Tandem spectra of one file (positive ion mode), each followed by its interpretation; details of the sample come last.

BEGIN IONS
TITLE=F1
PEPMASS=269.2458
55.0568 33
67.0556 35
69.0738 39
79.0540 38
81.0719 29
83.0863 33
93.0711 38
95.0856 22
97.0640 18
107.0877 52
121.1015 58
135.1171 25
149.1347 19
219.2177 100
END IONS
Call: Tentative composition C17H33O2+. Much of the strong signal is not assigned to this ion. RT = 9.3 min

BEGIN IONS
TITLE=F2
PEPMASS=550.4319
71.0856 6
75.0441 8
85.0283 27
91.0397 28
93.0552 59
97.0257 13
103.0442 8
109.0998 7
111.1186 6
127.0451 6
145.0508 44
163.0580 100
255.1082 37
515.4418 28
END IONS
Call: Ion C29H60NO8+, likely [M+NH4]+ of C29H56O8; structure open. Confidence 0.85. RT = 9.3 min.
Candidates for C29H56O8 [M+NH4]+, with the chance of each: CC(=CCOCC(O)COC1OC(CO)C(O)C(O)C1O)CCCC(C)CCCC(C)CCCC(C)C (in silico) 0.16 | CC(=CCOCC(CO)OC1OC(CO)C(O)C(O)C1O)CCCC(C)CCCC(C)CCCC(C)C (in silico) 0.04 | none of these 0.80
Peak assignments: 71.0856 C5H11+ | 75.0441 C3H7O2+ | 85.0283 C4H5O2+ | 91.0397 C3H7O3+ | 93.0552 C3H9O3+ | 109.0998 C8H13+ | 145.0508 C6H9O4+ | 255.1082 C9H19O8+

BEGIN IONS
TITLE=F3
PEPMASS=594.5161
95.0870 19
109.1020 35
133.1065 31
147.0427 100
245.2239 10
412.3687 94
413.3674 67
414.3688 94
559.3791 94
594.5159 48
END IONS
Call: Low-mass fragments fit 109.1020 C8H13+, 95.0870 C7H11+. RT = 9.2 min

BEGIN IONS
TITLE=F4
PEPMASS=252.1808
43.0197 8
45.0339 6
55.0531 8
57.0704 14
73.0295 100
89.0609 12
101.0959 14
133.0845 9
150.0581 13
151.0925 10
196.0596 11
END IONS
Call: Tentatively 2-[2-(2-butoxyethoxy)ethoxy]ethyl formate, CCCCOCCOCCOCCOC=O (C11H22O5, [M+NH4]+). Confidence 0.50. RT = 9.1 min.
Candidates for C11H22O5 [M+NH4]+, with the chance of each: 2-[2-(2-butoxyethoxy)ethoxy]ethyl formate, CCCCOCCOCCOCCOC=O 0.50 | none of these 0.50
Peak assignments: 45.0339 C2H5O+ | 55.0531 C4H7+ | 57.0704 C4H9+ | 73.0295 C3H5O2+ | 89.0609 C4H9O2+ | 101.0959 C6H13O+

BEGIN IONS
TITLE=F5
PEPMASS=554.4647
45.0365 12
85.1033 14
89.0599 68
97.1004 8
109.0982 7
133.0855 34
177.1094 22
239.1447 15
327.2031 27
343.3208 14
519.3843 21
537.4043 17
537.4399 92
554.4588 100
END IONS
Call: Ion C29H64NO8+, likely [M+NH4]+ of C29H60O8; structure open. This scan alone may not settle the call. Confidence 0.89. RT = 9.0 min.
Candidates for C29H60O8 [M+NH4]+, with the chance of each: CCCCCCCCCCCCCCCOCCOCCOCCOCCOCCOCCOCCO 0.42 | CC(C)CCCC(C)CCCC(C)CCOCCOCCOCCOCCOCCOCCOCCO 0.04 | none of these 0.54
Peak assignments: 97.1004 C7H13+ | 327.2031 C14H31O8+ | 537.4399 C29H61O8+ loss of NH3 | 554.4588 precursor

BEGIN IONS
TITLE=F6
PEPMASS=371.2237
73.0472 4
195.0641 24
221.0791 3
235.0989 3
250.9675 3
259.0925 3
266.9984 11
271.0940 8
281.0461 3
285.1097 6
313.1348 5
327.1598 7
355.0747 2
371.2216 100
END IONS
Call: Not annotated. RT = 9.2 min

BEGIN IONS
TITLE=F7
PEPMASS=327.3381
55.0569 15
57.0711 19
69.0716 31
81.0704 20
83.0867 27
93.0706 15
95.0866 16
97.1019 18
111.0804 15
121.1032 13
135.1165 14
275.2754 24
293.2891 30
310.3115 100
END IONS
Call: Ion C20H43N2O+, likely [M+H]+ of C20H42N2O; structure open. Confidence 0.87. RT = 9.3 min.
Peak assignments: 57.0711 C4H9+ | 81.0704 C6H9+ | 83.0867 C6H11+ | 93.0706 C7H9+ | 95.0866 C7H11+ | 97.1019 C7H13+ | 111.0804 C7H11O+ | 135.1165 C10H15+ | 310.3115 C20H40NO+ loss of NH3

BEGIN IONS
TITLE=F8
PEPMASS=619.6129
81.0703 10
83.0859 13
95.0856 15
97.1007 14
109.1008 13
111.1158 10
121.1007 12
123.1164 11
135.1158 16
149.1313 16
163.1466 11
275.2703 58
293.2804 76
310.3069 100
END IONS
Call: The ion is C40H79N2O2+. Confidence 0.93. RT = 9.4 min.
Peak assignments: 81.0703 C6H9+ | 83.0859 C6H11+ | 95.0856 C7H11+ | 97.1007 C7H13+ | 109.1008 C8H13+ | 111.1158 C8H15+ | 121.1007 C9H13+ | 123.1164 C9H15+ | 135.1158 C10H15+ | 149.1313 C11H17+ | 275.2703 C15H35N2O2+

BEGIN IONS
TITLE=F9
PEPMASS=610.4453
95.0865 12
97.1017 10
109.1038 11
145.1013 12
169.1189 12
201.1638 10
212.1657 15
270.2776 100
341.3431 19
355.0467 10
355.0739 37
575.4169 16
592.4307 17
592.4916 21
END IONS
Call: Low-mass fragments fit 97.1017 C7H13+, 95.0865 C7H11+. RT = 9.0 min

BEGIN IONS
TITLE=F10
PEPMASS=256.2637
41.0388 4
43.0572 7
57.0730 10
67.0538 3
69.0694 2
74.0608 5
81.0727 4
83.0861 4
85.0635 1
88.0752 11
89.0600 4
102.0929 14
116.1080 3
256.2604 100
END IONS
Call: Low-mass fragments fit 102.0929 C5H12NO+, 88.0752 C4H10NO+, 83.0861 C6H11+, 74.0608 C3H8NO+, 69.0694 C5H9+, 41.0388 C3H5+. RT = 9.1 min

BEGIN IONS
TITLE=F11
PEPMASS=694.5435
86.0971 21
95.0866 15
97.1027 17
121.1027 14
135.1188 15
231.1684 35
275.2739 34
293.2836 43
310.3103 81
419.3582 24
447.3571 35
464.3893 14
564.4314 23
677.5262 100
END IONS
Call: Low-mass fragments fit 121.1027 C9H13+, 97.1027 C7H13+, 95.0866 C7H11+, 86.0971 C5H12N+. Commonly read as 86.0971 (leucine or isoleucine immonium), though other structures fit. RT = 9.4 min

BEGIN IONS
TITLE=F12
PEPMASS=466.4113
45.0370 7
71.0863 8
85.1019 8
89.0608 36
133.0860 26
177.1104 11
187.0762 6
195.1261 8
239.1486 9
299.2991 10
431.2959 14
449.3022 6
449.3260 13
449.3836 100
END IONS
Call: Ion C25H56NO6+, likely [M+NH4]+ of C25H52O6; structure open. This scan alone may not settle the call. Confidence 0.71. RT = 9.1 min.
Candidates for C25H52O6 [M+NH4]+, with the chance of each: CCCCCCCCCCCCCCCOCCOCCOCCOCCOCCO 0.33 | none of these 0.67
Peak assignments: 71.0863 C5H11+ | 85.1019 C6H13+ | 239.1486 C10H23O6+ | 449.3836 C25H53O6+ loss of NH3

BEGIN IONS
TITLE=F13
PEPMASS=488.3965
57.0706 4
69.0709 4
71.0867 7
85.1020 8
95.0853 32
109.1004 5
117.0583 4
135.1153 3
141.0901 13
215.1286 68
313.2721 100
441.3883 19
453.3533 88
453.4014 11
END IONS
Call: Tentative composition C27H54NO6+. RT = 9.2 min.
Peak assignments: 69.0709 C5H9+ | 71.0867 C5H11+ | 85.1020 C6H13+ | 95.0853 C7H11+ | 109.1004 C8H13+ | 141.0901 C8H13O2+ | 215.1286 C11H19O4+ | 313.2721 C19H37O3+

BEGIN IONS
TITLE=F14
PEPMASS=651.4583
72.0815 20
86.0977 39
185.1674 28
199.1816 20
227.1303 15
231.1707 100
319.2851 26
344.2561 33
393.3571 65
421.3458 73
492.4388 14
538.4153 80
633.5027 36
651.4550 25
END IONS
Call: Formula candidates: C36H63N2O8+ (score 0.22, explains 83%). Low-mass fragments fit 86.0977 C5H12N+, 72.0815 C4H10N+. Commonly read as 86.0977 (leucine or isoleucine immonium), though other structures fit. RT = 9.3 min

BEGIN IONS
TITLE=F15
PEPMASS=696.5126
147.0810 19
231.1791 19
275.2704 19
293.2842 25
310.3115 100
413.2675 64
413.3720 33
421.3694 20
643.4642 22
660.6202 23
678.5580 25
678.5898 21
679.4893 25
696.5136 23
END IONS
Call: Formula candidates: C38H70N3O8+ (score 0.36, explains 77%). Precursor loses NH3 to 679.4893. RT = 9.4 min

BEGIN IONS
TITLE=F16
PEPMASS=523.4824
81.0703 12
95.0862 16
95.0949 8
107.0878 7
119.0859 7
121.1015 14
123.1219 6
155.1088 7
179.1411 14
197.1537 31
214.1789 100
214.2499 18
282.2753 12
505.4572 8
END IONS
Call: Formula candidates: C32H63N2O3+ (score 0.46, explains 54%). Low-mass fragments fit 121.1015 C9H13+, 119.0859 C9H11+, 95.0862 C7H11+, 81.0703 C6H9+. RT = 9.4 min

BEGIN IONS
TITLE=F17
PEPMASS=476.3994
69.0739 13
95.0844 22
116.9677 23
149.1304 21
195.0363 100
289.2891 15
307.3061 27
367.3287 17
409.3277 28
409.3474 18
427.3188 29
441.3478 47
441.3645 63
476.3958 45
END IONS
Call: Precursor loses H2O + NH3 to 441.3645. RT = 9.0 min

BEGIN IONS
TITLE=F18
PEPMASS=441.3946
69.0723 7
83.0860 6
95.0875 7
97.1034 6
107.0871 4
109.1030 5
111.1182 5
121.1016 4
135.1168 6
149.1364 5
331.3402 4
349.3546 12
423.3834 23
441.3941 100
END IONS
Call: The ion is C27H53O4+. This scan alone may not settle the call. RT = 9.1 min

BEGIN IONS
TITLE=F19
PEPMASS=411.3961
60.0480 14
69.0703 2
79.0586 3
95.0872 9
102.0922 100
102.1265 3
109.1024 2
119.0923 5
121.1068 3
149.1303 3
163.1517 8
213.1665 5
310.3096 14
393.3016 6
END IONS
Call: Tentative composition C25H51N2O2+. This scan alone may not settle the call. Confidence 0.88. RT = 9.3 min.
Peak assignments: 95.0872 C7H11+ | 102.0922 C5H12NO+ | 310.3096 C20H40NO+

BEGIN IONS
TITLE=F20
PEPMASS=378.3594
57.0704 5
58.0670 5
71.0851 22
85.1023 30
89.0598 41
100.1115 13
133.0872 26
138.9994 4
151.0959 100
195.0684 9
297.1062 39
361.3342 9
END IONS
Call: [M+NH4]+ of C21H44O4; a weak lead is 2-[2-(2-pentadecoxyethoxy)ethoxy]ethanol, CCCCCCCCCCCCCCCOCCOCCOCCO or something close to it. Confidence 0.61. RT = 9.2 min.
Candidates for C21H44O4 [M+NH4]+, with the chance of each: 2-[2-(2-pentadecoxyethoxy)ethoxy]ethanol, CCCCCCCCCCCCCCCOCCOCCOCCO 0.61 | none of these 0.39
Peak assignments: 57.0704 C4H9+ | 71.0851 C5H11+ | 85.1023 C6H13+ | 151.0959 C6H15O4+ | 361.3342 C21H45O4+ loss of NH3

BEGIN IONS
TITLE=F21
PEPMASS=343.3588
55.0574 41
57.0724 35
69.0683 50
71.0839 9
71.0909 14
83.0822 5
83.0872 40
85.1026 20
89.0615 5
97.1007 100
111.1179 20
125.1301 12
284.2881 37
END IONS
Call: Low-mass fragments fit 111.1179 C8H15+, 97.1007 C7H13+, 85.1026 C6H13+, 83.0872 C6H11+. RT = 9.2 min

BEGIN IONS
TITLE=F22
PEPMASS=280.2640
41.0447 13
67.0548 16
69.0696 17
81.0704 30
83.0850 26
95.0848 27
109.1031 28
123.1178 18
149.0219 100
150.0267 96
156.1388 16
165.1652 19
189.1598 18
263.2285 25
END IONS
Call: Tentative composition C18H34NO+. Much of the strong signal is not assigned to this ion. RT = 9.1 min

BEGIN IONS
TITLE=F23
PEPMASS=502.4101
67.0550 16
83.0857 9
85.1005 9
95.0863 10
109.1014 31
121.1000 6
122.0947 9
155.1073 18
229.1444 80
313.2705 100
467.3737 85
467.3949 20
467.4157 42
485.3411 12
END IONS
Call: The ion is C28H56NO6+. Confidence 1.00. RT = 9.3 min.
Peak assignments: 67.0550 C5H7+ | 83.0857 C6H11+ | 85.1005 C6H13+ | 95.0863 C7H11+ | 109.1014 C8H13+ | 121.1000 C9H13+ | 155.1073 C9H15O2+ | 229.1444 C12H21O4+ | 467.3737 C28H51O5+ loss of H2O + NH3

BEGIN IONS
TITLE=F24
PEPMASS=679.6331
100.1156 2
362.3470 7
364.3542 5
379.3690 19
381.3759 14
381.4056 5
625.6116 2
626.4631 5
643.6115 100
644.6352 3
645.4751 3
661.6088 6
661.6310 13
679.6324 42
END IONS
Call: Formula candidates: C42H83N2O4+ (score 0.32, explains 55%). Precursor loses 2 H2O to 643.6115. RT = 9.1 min

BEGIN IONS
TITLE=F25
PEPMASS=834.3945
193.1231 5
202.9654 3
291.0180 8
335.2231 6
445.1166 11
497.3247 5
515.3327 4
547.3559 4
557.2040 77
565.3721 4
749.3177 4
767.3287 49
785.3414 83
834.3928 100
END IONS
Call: Tentative composition C41H66Cl2NO12+. Confidence 0.57. RT = 9.1 min.
Candidates for C41H62Cl2O12 [M+NH4]+, with the chance of each: COC1CC(CC2OC(C(C)C(=O)O)C(C)CC2C)OC2(OC(C)(C3CCC(C)(C(O)C(OC)C(C)OC(=O)c4c(C)c(Cl)cc(Cl)c4O)O3)CC2C)C1C 0.20 | none of these 0.80
Peak assignments: 193.1231 C12H17O2+ | 291.0180 C12H13Cl2O4+ | 335.2231 C20H31O4+ | 547.3559 C33H52ClO4+ | 557.2040 C28H39Cl2O7+ | 565.3721 C32H53O8+ | 749.3177 C40H55Cl2O9+ loss of CH11NO3 | 767.3287 C40H57Cl2O10+ loss of CH9NO2 | 785.3414 C40H59Cl2O11+ loss of CH7NO | 834.3928 precursor

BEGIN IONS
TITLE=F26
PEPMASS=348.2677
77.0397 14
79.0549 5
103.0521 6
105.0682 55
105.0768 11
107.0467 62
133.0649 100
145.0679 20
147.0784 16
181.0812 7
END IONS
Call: Tentative composition C20H39KNO+. Another ion of the same compound would help confirm this. Much of the strong signal is not assigned to this ion. RT = 9.3 min

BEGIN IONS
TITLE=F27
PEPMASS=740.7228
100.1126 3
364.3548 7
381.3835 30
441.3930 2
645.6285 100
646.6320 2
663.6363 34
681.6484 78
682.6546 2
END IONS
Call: Formula candidates: C45H94N3O4+ (score 0.24, explains 100%); C50H94NO2+ (score 0.19, explains 67%). Precursor loses C3H9N to 681.6484. RT = 9.2 min

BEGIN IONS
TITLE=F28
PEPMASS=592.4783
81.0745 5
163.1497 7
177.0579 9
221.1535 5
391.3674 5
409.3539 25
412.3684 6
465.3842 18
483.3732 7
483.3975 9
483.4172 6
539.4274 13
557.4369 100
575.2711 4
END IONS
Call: Ion C32H66NO8+, likely [M+NH4]+ of C32H62O8; structure open. This scan alone may not settle the call. Confidence 0.89. RT = 9.1 min.
Candidates for C32H62O8 [M+NH4]+, with the chance of each: bis[(2S)-2,3-dihydroxypropyl] hexacosanedioate, O=C(CCCCCCCCCCCCCCCCCCCCCCCCC(=O)OCC(O)CO)OCC(O)CO 0.42 | O=C(CCCCCCCCCCCCCCCCCCCCCCCCC(=O)OC(CO)CO)OC(CO)CO (in silico) 0.03 | none of these 0.55
Peak assignments: 163.1497 C12H19+ | 221.1535 C14H21O2+ | 539.4274 C32H59O6+ loss of 2 H2O + NH3 | 557.4369 C32H61O7+ loss of H2O + NH3

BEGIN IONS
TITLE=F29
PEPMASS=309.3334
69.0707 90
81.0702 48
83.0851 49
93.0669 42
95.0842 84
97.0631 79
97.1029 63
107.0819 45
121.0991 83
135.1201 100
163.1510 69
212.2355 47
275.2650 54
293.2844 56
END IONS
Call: Low-mass fragments fit 83.0851 C6H11+, 81.0702 C6H9+, 69.0707 C5H9+. RT = 9.4 min

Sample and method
Source given for the study: unidentified soil organisms
Instrument: TripleTOF 5600
Study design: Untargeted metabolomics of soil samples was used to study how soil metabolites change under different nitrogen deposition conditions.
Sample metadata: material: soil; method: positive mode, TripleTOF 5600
Project: Nitrogen deposition soil samples
